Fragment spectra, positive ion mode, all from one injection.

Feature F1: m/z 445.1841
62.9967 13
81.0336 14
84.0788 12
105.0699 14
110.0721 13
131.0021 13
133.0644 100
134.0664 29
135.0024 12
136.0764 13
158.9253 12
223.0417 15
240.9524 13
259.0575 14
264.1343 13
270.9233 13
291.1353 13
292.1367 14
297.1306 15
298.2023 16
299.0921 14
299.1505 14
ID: Low-mass fragments fit 136.0764 C8H10NO+, 105.0699 C8H9+. Retention 313 s.

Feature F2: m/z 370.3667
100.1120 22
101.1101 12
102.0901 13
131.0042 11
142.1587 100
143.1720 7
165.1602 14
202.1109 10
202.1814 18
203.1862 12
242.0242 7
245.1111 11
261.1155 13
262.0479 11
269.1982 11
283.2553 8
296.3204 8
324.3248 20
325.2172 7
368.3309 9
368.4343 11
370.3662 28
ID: Best ion formula, uncertain: C23H48NO2+. Retention 463 s.
Peak assignments: m/z 100.1120 C6H14N+; m/z 102.0901 C5H12NO+; m/z 142.1587 C9H20N+; m/z 324.3248 C21H42NO+; m/z 370.3662 precursor

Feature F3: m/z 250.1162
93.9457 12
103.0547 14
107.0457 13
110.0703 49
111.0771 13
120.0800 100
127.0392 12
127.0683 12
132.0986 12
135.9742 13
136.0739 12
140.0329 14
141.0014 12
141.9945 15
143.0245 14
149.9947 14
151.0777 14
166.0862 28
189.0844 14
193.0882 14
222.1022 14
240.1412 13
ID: No annotation. Retention 108 s.

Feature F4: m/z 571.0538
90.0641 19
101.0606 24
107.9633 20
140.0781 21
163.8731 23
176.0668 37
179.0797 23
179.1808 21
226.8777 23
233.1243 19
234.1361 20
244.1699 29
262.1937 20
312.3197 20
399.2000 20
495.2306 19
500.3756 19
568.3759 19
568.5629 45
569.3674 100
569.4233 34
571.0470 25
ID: Low-mass fragments fit 101.0606 C5H9O2+. Retention 632 s.

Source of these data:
Source given for the study: Homo sapiens
MS platform: maXis
Preparation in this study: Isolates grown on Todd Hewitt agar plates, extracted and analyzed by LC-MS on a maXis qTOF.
Medium: Todd Hewitt agar
Material: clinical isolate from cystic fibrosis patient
Dataset: CF Strains Todd Hewitt Agar
